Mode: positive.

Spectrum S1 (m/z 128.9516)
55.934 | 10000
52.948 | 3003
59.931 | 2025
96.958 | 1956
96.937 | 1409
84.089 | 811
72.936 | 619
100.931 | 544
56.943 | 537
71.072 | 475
Likely inorganic or metal-containing ion.

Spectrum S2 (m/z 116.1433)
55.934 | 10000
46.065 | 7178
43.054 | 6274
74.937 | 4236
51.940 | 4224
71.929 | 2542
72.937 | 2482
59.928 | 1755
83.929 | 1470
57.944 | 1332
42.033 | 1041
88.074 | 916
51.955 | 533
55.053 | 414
C7H18N+; most likely C7H17N as [M+H]+. No structure assigned. Some main peaks are unassigned, so the spectrum may be mixed.

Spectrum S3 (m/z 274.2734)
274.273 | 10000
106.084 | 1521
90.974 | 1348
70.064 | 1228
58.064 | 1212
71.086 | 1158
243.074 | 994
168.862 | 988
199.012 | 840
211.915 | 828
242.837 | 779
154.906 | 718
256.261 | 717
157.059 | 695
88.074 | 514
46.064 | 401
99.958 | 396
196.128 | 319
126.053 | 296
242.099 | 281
Best ion formula, uncertain: C16H36NO2+.

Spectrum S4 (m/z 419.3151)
149.023 | 10000 [C8H5O3+]
71.084 | 8931
43.054 | 4941 [C3H7+]
85.100 | 4136 [C6H13+]
57.070 | 3469 [C4H9+]
280.817 | 2147
102.090 | 1794
171.133 | 1729
250.809 | 1655
64.977 | 1204
419.314 | 919 [C26H43O4+ (precursor)]
86.104 | 671
338.192 | 624
278.808 | 623
402.225 | 577
355.074 | 539
Best ion formula, uncertain: C26H43O4+. This spectrum alone may not be enough to confirm it.

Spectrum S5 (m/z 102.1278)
58.065 | 10000 [C3H8N+]
102.127 | 7769 [C6H16N+ (precursor)]
74.096 | 6055 [C4H12N+]
46.065 | 4998 [C2H8N+]
72.081 | 2108 [C4H10N+]
57.069 | 1508 [C4H9+]
44.050 | 656 [C2H6N+]
41.038 | 440 [C3H5+]
Likely Triethylamine, CCN(CC)CC (C6H15N, [M+H]+). Likely class: Organonitrogen compounds.
Chance of each structure for C6H15N [M+H]+: Triethylamine, CCN(CC)CC 80%; something else 20%

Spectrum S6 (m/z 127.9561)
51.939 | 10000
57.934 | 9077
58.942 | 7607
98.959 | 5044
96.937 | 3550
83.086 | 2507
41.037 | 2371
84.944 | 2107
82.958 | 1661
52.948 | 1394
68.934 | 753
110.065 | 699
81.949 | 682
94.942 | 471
Likely inorganic or metal-containing ion.

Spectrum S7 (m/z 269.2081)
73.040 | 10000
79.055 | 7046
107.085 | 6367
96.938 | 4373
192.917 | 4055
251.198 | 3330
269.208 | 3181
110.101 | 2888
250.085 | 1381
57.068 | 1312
Losses from the precursor: H2O to 251.198. Fragments with one fitting formula: 107.085 C8H11+. No formula scored well. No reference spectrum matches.

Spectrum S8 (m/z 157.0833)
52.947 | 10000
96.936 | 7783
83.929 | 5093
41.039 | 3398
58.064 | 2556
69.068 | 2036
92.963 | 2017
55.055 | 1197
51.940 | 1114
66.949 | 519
Likely inorganic or metal-containing ion. This scan alone may not settle the call.

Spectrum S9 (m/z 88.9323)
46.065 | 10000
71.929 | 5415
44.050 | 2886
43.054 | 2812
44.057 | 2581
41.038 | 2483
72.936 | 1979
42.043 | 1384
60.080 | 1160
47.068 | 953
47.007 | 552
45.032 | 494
Probably not a sample metabolite as such: iron adduct ion, FeHO2+.

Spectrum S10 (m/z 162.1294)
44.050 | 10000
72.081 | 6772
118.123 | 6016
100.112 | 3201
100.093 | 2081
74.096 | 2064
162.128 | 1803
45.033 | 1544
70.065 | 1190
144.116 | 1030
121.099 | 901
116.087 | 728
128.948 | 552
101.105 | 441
Fragments with one fitting formula: 100.112 C6H14N+, 74.096 C4H12N+, 72.081 C4H10N+, 70.065 C4H8N+, 44.050 C2H6N+. No formula scored well. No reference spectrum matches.

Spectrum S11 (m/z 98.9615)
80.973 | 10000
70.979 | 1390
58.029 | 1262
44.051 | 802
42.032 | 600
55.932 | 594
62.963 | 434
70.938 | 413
Likely inorganic or metal-containing ion.

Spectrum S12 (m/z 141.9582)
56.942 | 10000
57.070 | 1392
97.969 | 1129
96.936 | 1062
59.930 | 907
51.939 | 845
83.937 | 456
Likely inorganic or metal-containing ion.

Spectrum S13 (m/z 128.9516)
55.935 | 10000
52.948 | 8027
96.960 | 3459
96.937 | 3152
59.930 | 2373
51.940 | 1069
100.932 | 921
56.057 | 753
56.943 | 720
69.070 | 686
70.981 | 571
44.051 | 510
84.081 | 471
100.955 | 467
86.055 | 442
Likely inorganic or metal-containing ion.

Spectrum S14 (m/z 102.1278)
58.065 | 10000 [C3H8N+]
102.128 | 6851 [C6H16N+ (precursor)]
46.065 | 6064 [C2H8N+]
74.096 | 3809 [C4H12N+]
57.070 | 1370 [C4H9+]
44.050 | 1296 [C2H6N+]
41.039 | 1227 [C3H5+]
72.081 | 837 [C4H10N+]
Likely Triethylamine, CCN(CC)CC (C6H15N, [M+H]+). Likely class: Organonitrogen compounds.
Chance of each structure for C6H15N [M+H]+: Triethylamine, CCN(CC)CC 80%; something else 20%

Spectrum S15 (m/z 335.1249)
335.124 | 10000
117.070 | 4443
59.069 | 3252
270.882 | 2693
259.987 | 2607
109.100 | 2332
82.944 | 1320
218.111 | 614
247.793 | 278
Fragments with one fitting formula: 117.070 C9H9+, 109.100 C8H13+. No formula scored well. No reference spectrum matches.

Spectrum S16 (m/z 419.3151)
71.085 | 10000 [C5H11+]
149.022 | 7812
85.100 | 6396 [C6H13+]
57.069 | 4539 [C4H9+]
134.979 | 1586
323.148 | 1427
175.093 | 1256
163.056 | 1029
310.788 | 988
43.054 | 942 [C3H7+]
283.792 | 843
272.899 | 638
72.088 | 635
127.096 | 488
309.815 | 439
355.063 | 428
Best ion formula, uncertain: C26H43O4+. This spectrum alone may not be enough to confirm it.

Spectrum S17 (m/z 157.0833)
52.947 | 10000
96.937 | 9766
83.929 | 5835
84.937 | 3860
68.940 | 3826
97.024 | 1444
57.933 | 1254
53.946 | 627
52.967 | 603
Likely inorganic or metal-containing ion.

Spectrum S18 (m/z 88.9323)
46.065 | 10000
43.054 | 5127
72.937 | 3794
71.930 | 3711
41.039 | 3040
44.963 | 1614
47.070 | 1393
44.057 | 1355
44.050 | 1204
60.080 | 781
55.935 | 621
Probably not a sample metabolite as such: iron adduct ion, FeHO2+.

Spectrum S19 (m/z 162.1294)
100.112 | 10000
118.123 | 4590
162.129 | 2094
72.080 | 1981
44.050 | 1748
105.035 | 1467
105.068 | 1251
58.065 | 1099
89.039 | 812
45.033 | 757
Fragments with one fitting formula: 100.112 C6H14N+, 89.039 C7H5+, 72.080 C4H10N+, 58.065 C3H8N+, 44.050 C2H6N+. No formula scored well. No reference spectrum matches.

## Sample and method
Source: Homo sapiens
MS platform: 6545 Q-TOF LC/MS
Title: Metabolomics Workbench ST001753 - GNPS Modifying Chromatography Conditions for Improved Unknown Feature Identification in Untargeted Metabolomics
